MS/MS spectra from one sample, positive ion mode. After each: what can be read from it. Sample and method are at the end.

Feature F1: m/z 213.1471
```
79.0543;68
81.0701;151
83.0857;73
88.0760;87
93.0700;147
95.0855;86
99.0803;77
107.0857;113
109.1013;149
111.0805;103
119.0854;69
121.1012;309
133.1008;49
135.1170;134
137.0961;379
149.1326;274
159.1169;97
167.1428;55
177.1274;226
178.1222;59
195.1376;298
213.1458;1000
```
Neutral losses: H2O to 195.1376, CH2O2 to 167.1428. Low-mass fragments fit 149.1326 C11H17+, 137.0961 C9H13O+, 135.1170 C10H15+, 121.1012 C9H13+, 111.0805 C7H11O+, 109.1013 C8H13+, 107.0857 C8H11+, 95.0855 C7H11+, 93.0700 C7H9+, 83.0857 C6H11+, 81.0701 C6H9+, 79.0543 C6H7+. Observed at 9.0 min.

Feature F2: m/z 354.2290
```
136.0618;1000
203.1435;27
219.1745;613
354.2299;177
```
Likely formula C20H27N5O ([M+H]+, ion C20H28N5O+). Class: Imidazopyrimidines. Observed at 9.3 min.
Annotated peaks: 136.0618 C5H6N5+; 219.1745 C15H23O+; 354.2299 C20H28N5O+ precursor

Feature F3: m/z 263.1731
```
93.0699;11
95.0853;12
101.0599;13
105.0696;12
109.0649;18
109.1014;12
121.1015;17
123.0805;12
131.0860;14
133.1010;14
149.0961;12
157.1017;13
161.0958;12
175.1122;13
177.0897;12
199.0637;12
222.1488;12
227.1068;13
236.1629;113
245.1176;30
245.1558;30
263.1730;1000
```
Neutral losses: HCN to 236.1629. Low-mass fragments fit 123.0805 C8H11O+, 121.1015 C9H13+, 109.1014 C8H13+, 109.0649 C7H9O+, 101.0599 C5H9O2+, 95.0853 C7H11+, 93.0699 C7H9+. Observed at 9.0 min.

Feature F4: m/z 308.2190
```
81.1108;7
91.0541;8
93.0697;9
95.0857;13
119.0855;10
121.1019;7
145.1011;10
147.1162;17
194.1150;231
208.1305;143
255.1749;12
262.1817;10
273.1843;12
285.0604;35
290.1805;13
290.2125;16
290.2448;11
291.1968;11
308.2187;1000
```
Likely formula C16H31NO3 ([M+Na]+, ion C16H31NNaO3+). Observed at 9.5 min.
Annotated peaks: 95.0857 C7H11+; 119.0855 C9H11+; 145.1011 C11H13+; 147.1162 C11H15+; 194.1150 C9H17NNaO2+; 208.1305 C10H19NNaO2+; 308.2187 C16H31NNaO3+ precursor

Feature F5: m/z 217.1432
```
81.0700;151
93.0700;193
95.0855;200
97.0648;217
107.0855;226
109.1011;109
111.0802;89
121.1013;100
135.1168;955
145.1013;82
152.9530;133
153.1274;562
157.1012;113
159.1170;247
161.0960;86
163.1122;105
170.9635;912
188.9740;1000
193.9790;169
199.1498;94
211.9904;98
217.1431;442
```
Composition C11H21O4+; not identified further. Class: Fatty Acyls. Observed at 9.1 min.
Annotated peaks: 81.0700 C6H9+; 93.0700 C7H9+; 95.0855 C7H11+; 97.0648 C6H9O+; 107.0855 C8H11+; 109.1011 C8H13+; 111.0802 C7H11O+; 121.1013 C9H13+; 135.1168 C10H15+; 145.1013 C11H13+; 153.1274 C10H17O+; 163.1122 C11H15O+; 217.1431 C11H21O4+ precursor

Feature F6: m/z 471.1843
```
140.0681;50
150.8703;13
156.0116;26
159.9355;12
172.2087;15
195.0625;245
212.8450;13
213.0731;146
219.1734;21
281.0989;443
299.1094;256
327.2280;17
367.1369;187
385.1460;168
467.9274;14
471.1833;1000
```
Likely CC(O)CC(=O)OC(C)CC(=O)OC(C)CC(=O)OC(C)CC(=O)OC(C)CC(=O)O (C20H32O11, [M+Na]+). Class: Carboxylic acids and derivatives. Observed at 9.0 min.
Annotated peaks: 195.0625 C8H12NaO4+; 213.0731 C8H14NaO5+; 219.1734 C15H23O+; 281.0989 C12H18NaO6+; 299.1094 C12H20NaO7+; 385.1460 C16H26NaO9+; 471.1833 C20H32NaO11+ precursor
Possible structures for C20H32O11 [M+Na]+ (probability): CC(O)CC(=O)OC(C)CC(=O)OC(C)CC(=O)OC(C)CC(=O)OC(C)CC(=O)O, p=78%; something else, p=22%

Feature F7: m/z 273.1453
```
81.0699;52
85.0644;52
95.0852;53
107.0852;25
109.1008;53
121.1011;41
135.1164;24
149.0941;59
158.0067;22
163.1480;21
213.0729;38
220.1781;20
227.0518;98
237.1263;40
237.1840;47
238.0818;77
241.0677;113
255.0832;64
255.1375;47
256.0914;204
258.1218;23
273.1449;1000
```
Composition C15H22NaO3+; not identified further. This ion alone may not settle the call. Observed at 9.1 min.

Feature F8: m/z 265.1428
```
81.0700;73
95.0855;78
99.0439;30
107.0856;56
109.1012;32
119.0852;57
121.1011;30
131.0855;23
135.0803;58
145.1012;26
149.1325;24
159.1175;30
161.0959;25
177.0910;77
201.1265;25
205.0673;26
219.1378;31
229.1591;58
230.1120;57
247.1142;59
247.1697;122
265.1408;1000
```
Neutral losses: CH2O2 to 219.1378, CH2O2 + H2O to 201.1265, C6H10O4 to 119.0852. Low-mass fragments fit 159.1175 C12H15+, 149.1325 C11H17+, 145.1012 C11H13+, 131.0855 C10H11+, 121.1011 C9H13+, 119.0852 C9H11+, 109.1012 C8H13+, 107.0856 C8H11+, 95.0855 C7H11+, 81.0700 C6H9+. Observed at 9.4 min.

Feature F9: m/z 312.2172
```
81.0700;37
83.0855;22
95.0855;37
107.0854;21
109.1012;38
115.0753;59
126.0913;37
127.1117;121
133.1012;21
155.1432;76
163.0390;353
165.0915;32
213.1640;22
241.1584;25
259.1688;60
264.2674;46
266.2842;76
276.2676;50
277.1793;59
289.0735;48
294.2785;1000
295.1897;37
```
Best ion formula, uncertain: C17H30NO4+. Some main peaks are unassigned, so the spectrum may be mixed. Observed at 9.1 min.

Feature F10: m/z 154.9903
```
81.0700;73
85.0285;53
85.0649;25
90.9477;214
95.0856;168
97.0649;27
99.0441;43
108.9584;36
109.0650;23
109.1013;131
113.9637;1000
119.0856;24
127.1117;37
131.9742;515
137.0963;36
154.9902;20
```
Reads as iron adduct ion (FeC4H7N2O+). Observed at 8.9 min.

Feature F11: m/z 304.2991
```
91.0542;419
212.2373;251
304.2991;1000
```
[M]+ of C21H38N: Benzododecinium, CCCCCCCCCCCC[N+](C)(C)Cc1ccccc1, or an isomer much like it. Class: Benzene and substituted derivatives. Observed at 9.5 min.
Annotated peaks: 91.0542 C7H7+; 212.2373 C14H30N+; 304.2991 C21H38N+ precursor
Possible structures for C21H38N [M]+ (probability): Benzododecinium, CCCCCCCCCCCC[N+](C)(C)Cc1ccccc1, p=48%; something else, p=52%

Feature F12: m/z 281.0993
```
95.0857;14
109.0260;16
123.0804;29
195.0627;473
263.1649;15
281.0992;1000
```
Likely formula C12H18O6 ([M+Na]+, ion C12H18NaO6+). Observed at 9.1 min.
Annotated peaks: 123.0804 C8H11O+; 195.0627 C8H12NaO4+; 281.0992 C12H18NaO6+ precursor
Possible structures for C12H18O6 [M+Na]+ (probability): 4,8,12-trimethyl-1,5,9-trioxacyclododecane-2,6,10-trione, CC1CC(=O)OC(C)CC(=O)OC(C)CC(=O)O1, p=24%; 3,8,12-trimethyl-1,5,9-trioxacyclododecane-2,6,10-trione, CC1CC(=O)OCC(C)C(=O)OC(C)CC(=O)O1, p=6%; something else, p=70%

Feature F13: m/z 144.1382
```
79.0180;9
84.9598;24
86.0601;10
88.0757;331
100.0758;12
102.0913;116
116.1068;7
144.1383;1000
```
Tentatively Octanamide, CCCCCCCC(N)=O (C8H17NO, [M+H]+). Class: Fatty Acyls. Observed at 9.1 min.
Annotated peaks: 88.0757 C4H10NO+; 102.0913 C5H12NO+; 144.1383 C8H18NO+ precursor
Possible structures for C8H17NO [M+H]+ (probability): Octanamide, CCCCCCCC(N)=O, p=66%; something else, p=34%

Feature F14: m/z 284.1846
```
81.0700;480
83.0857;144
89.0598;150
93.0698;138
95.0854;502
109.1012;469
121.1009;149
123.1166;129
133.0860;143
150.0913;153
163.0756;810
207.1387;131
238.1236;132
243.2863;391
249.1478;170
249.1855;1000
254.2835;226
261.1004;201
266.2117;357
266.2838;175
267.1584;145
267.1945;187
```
Best ion formula, uncertain: C15H26NO4+. Observed at 9.4 min.

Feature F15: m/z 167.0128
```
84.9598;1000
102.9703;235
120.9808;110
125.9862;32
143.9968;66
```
Likely inorganic or metal-containing ion. Observed at 9.3 min.

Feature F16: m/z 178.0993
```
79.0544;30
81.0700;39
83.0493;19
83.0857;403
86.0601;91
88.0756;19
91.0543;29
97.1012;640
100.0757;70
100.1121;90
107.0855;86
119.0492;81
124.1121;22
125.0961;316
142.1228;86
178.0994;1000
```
Tentatively 8-chlorooctanamide, NC(=O)CCCCCCCCl (C8H16ClNO, [M+H]+). Class: Fatty Acyls. Observed at 8.9 min.
Annotated peaks: 79.0544 C6H7+; 81.0700 C6H9+; 83.0857 C6H11+; 86.0601 C4H8NO+; 97.1012 C7H13+; 100.0757 C5H10NO+; 100.1121 C6H14N+; 142.1228 C8H16NO+; 178.0994 C8H17ClNO+ precursor
Possible structures for C8H16ClNO [M+H]+ (probability): 8-chlorooctanamide, NC(=O)CCCCCCCCl, p=64%; something else, p=36%

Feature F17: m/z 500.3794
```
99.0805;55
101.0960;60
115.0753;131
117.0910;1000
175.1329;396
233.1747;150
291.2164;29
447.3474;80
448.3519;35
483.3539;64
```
Likely PPG (8), CC(O)COC(C)COC(C)COC(C)COC(C)COC(C)COC(C)COC(C)CO (C24H50O9, [M+NH4]+). Class: Organooxygen compounds. Observed at 9.1 min.
Annotated peaks: 99.0805 C6H11O+; 101.0960 C6H13O+; 115.0753 C6H11O2+; 117.0910 C6H13O2+; 175.1329 C9H19O3+; 233.1747 C12H25O4+; 483.3539 C24H51O9+
Possible structures for C24H50O9 [M+NH4]+ (probability): PPG (8), CC(O)COC(C)COC(C)COC(C)COC(C)COC(C)COC(C)COC(C)CO, p=77%; OCCCOCCCOCCCOCCCOCCCOCCCOCCCOCCCO, p=5%; CC(O)COC(C)COC(C)COC(C)COCC(C)OCC(C)OCC(C)OCC(C)O, p=4%; something else, p=14%

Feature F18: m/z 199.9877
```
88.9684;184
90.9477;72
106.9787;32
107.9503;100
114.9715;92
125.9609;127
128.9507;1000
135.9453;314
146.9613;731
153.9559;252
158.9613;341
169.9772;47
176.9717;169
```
Likely inorganic or metal-containing ion. Observed at 9.0 min.

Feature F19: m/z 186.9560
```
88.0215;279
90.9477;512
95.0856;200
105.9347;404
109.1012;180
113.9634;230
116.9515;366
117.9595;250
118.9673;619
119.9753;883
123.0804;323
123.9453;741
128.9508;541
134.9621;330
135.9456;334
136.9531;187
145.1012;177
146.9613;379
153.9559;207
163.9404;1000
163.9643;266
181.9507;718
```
Likely inorganic or metal-containing ion. Observed at 9.3 min.

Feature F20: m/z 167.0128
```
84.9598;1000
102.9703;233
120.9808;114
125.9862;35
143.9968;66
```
Likely inorganic or metal-containing ion. Observed at 9.0 min.

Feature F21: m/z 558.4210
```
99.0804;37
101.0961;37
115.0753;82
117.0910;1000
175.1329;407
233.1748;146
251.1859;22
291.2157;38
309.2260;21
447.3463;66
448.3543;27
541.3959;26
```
Tentatively PPG (9), CC(O)COC(C)COC(C)COC(C)COC(C)COC(C)COC(C)COC(C)COC(C)CO (C27H56O10, [M+NH4]+). Class: Organooxygen compounds. Observed at 9.4 min.
Annotated peaks: 115.0753 C6H11O2+; 117.0910 C6H13O2+; 175.1329 C9H19O3+; 233.1748 C12H25O4+
Possible structures for C27H56O10 [M+NH4]+ (probability): PPG (9), CC(O)COC(C)COC(C)COC(C)COC(C)COC(C)COC(C)COC(C)COC(C)CO, p=67%; something else, p=33%

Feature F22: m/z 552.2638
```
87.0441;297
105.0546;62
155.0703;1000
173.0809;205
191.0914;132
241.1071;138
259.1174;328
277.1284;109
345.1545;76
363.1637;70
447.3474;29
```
Likely CC(O)CC(=O)OC(C)CC(=O)OC(C)CC(=O)OC(C)CC(=O)OC(C)CC(=O)OC(C)CC(=O)O (C24H38O13, [M+NH4]+). Class: Carboxylic acids and derivatives. Observed at 9.4 min.
Annotated peaks: 87.0441 C4H7O2+; 105.0546 C4H9O3+; 155.0703 C8H11O3+; 173.0809 C8H13O4+; 191.0914 C8H15O5+; 241.1071 C12H17O5+; 259.1174 C12H19O6+; 277.1284 C12H21O7+; 345.1545 C16H25O8+; 363.1637 C16H27O9+
Possible structures for C24H38O13 [M+NH4]+ (probability): CC(O)CC(=O)OC(C)CC(=O)OC(C)CC(=O)OC(C)CC(=O)OC(C)CC(=O)OC(C)CC(=O)O, p=76%; something else, p=24%
